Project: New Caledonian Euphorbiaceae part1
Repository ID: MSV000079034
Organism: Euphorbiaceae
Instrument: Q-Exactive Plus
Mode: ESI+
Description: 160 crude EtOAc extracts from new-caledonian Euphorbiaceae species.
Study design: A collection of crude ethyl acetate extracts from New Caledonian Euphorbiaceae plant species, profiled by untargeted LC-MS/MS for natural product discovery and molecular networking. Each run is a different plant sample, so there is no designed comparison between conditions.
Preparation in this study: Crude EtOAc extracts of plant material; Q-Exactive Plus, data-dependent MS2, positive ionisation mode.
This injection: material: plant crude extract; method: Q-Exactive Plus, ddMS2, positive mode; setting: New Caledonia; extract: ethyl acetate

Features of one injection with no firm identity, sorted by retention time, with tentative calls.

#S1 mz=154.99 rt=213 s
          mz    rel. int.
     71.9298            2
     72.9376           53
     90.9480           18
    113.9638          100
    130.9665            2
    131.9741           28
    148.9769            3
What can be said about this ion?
Likely inorganic or metal-containing ion.

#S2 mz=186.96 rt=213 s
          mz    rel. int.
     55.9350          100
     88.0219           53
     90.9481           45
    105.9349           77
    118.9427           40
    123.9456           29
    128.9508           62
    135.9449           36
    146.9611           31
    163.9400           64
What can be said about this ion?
Likely inorganic or metal-containing ion.

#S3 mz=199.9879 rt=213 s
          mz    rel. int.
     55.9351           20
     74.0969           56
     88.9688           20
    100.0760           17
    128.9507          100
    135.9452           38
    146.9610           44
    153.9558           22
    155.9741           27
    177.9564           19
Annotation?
Likely inorganic or metal-containing ion.

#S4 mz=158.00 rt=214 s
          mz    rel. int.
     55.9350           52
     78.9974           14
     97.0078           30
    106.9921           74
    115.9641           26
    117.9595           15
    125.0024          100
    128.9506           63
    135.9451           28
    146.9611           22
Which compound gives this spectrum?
Likely inorganic or metal-containing ion.

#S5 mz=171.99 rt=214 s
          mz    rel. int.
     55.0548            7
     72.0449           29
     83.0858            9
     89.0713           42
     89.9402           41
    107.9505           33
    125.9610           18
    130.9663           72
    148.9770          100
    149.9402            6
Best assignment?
Likely inorganic or metal-containing ion.

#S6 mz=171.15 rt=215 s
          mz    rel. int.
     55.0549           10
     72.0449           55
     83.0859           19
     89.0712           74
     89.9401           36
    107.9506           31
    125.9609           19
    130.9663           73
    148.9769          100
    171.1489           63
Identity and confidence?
By mass alone: 89.0712 C3H9N2O+, 83.0859 C6H11+, 72.0449 C3H6NO+.

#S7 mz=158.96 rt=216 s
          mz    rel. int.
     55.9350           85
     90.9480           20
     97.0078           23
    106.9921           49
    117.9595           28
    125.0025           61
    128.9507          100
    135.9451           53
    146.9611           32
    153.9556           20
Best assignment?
Likely inorganic or metal-containing ion.

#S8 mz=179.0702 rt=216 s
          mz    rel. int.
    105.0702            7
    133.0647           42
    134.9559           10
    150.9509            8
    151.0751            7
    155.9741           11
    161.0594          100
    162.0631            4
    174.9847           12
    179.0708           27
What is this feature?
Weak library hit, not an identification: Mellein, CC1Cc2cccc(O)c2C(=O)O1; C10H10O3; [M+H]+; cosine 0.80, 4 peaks. By mass alone: 105.0702 C8H9+.

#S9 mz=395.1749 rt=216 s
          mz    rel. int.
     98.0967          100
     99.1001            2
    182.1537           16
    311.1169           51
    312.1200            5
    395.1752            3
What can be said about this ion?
By mass alone: 98.0967 C6H12N+.

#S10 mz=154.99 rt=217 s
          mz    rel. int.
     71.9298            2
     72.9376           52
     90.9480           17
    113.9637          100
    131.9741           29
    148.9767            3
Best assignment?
Likely inorganic or metal-containing ion.

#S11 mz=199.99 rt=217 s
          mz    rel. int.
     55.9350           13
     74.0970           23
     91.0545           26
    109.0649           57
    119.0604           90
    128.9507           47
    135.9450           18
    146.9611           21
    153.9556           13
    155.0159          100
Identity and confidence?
Reads as iron adduct ion (FeC4H13O3Cl+). This scan alone may not settle the call.

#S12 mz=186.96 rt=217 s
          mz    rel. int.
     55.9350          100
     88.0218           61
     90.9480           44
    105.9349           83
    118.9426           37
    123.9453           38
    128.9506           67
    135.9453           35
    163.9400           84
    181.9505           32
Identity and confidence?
Likely inorganic or metal-containing ion.

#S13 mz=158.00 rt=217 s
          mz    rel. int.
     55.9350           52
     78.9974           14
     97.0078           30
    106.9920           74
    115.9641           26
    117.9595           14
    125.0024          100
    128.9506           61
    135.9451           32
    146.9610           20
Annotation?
Likely inorganic or metal-containing ion.

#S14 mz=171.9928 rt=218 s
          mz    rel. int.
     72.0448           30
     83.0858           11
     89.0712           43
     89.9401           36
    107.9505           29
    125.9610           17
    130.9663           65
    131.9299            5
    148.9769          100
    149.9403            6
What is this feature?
Likely inorganic or metal-containing ion.

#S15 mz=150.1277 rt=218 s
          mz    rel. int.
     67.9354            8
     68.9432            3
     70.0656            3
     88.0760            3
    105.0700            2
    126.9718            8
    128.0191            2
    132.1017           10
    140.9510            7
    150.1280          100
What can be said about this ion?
By mass alone: 105.0700 C8H9+, 70.0656 C4H8N+. Often a marker: 70.0656 (proline immonium); isomers are possible.

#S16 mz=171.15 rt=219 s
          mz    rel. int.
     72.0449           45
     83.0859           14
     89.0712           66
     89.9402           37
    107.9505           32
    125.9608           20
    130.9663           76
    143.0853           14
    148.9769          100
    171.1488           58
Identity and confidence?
By mass alone: 89.0712 C3H9N2O+, 83.0859 C6H11+, 72.0449 C3H6NO+.

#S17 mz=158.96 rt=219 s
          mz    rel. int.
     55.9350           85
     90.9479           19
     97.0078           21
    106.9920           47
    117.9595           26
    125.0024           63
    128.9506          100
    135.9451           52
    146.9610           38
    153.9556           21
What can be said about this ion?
Likely inorganic or metal-containing ion.

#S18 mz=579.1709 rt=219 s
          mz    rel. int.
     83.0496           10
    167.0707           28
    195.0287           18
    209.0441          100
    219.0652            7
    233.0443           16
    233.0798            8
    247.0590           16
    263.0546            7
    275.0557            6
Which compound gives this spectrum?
By mass alone: 167.0707 C9H11O3+, 83.0496 C5H7O+.

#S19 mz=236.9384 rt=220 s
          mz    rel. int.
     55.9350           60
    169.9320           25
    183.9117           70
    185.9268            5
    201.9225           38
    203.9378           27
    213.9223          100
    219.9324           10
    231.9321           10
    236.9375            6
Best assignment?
Likely inorganic or metal-containing ion.

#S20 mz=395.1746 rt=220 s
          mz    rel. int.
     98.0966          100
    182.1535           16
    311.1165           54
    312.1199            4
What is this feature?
By mass alone: 98.0966 C6H12N+.

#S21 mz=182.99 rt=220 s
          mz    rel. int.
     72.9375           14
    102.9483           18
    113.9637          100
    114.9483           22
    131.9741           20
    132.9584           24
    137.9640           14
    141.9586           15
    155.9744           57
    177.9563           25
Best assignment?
Likely inorganic or metal-containing ion.

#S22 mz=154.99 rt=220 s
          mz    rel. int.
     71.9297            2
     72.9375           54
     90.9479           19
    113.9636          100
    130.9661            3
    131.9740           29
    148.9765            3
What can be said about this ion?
Likely inorganic or metal-containing ion.

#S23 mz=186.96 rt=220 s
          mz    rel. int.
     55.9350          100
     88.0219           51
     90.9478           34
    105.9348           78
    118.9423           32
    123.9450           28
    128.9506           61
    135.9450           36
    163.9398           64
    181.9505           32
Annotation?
Likely inorganic or metal-containing ion.

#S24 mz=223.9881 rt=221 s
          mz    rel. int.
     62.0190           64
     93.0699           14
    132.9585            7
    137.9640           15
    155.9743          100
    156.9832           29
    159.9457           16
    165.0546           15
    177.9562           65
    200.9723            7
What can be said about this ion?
Likely inorganic or metal-containing ion.

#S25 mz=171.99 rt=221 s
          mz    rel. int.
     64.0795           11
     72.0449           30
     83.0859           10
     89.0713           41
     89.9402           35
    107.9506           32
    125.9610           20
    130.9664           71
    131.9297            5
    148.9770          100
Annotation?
Likely inorganic or metal-containing ion.

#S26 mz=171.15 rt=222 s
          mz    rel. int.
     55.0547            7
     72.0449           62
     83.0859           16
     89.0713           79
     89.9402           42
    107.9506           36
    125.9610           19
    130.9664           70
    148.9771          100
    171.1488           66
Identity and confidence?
By mass alone: 89.0713 C3H9N2O+, 83.0859 C6H11+, 72.0449 C3H6NO+, 55.0547 C4H7+.

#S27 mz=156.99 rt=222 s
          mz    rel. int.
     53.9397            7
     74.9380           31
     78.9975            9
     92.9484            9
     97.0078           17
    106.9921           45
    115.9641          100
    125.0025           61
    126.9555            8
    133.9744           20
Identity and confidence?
Not annotated.

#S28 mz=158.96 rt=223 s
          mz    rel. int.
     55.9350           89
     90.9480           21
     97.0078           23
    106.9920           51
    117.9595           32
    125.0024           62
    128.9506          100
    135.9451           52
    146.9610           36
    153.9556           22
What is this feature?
Likely inorganic or metal-containing ion.

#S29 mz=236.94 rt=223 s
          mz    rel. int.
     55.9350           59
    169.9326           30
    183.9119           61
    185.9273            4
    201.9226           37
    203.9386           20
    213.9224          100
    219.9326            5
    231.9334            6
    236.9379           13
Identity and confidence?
Likely inorganic or metal-containing ion.

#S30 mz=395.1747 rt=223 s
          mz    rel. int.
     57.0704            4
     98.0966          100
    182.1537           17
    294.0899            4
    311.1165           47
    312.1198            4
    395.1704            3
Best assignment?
By mass alone: 98.0966 C6H12N+.

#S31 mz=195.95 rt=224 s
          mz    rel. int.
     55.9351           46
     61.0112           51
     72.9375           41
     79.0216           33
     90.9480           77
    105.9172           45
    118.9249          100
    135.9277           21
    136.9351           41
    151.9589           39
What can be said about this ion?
Likely inorganic or metal-containing ion.

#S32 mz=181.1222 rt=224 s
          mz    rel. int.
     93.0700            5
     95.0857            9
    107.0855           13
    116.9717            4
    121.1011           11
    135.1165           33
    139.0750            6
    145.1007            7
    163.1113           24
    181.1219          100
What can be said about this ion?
By mass alone: 135.1165 C10H15+, 121.1011 C9H13+, 107.0855 C8H11+, 95.0857 C7H11+, 93.0700 C7H9+.

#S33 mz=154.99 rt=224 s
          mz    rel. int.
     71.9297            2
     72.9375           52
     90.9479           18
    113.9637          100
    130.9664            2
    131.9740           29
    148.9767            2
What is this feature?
Likely inorganic or metal-containing ion.

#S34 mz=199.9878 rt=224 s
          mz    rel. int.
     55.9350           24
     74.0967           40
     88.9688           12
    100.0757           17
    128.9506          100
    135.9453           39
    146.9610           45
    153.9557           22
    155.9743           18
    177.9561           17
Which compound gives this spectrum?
Reads as iron adduct ion (FeC5H8N2O3+).
